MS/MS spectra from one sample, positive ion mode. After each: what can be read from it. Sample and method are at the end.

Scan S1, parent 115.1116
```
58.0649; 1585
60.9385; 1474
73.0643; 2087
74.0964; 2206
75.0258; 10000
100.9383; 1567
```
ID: Losses from the precursor: C3H6 to 73.0643. Likely formula C7H14O ([M+H]+, ion C7H15O+). RT = 823 s

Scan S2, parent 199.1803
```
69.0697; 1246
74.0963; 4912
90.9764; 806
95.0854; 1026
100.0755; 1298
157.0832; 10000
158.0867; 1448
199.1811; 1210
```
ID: Likely formula C11H22N2O ([M+H]+, ion C11H23N2O+). Much of the strong signal is not assigned to this ion. RT = 833 s

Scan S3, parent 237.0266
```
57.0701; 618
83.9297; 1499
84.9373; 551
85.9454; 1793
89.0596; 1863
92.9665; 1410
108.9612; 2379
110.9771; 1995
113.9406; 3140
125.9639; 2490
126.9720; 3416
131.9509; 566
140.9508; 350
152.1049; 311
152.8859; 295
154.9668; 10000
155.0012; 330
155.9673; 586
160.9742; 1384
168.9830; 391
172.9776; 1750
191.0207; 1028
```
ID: Reads as inorganic or metal-containing ion. RT = 858 s

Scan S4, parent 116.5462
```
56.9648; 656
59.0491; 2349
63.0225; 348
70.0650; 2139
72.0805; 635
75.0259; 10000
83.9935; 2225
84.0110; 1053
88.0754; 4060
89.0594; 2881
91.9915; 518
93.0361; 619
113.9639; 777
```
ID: Formula: undetermined. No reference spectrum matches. RT = 863 s

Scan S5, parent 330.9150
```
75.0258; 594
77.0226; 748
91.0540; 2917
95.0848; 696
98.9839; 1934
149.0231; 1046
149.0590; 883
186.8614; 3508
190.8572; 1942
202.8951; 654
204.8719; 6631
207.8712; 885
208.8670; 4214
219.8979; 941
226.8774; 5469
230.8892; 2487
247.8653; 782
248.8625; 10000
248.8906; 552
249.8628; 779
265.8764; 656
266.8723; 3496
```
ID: Reads as inorganic or metal-containing ion. RT = 864 s

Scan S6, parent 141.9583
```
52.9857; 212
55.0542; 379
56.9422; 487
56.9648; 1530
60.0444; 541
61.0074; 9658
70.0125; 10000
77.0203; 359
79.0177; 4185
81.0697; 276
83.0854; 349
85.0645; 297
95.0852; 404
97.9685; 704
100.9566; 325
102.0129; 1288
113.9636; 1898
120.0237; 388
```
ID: Losses from the precursor: CO to 113.9636. Formula: undetermined. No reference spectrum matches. RT = 900 s

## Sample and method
Listed for the study as a whole: Aspergillaceae sp., Meruliaceae sp.
Acquired on: Q Exactive Plus
Run details: material: unwetted wood shavings; extract: 50/50 methanol/water
Dataset: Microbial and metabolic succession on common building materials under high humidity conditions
Keywords: metabolomics, built environment, wood
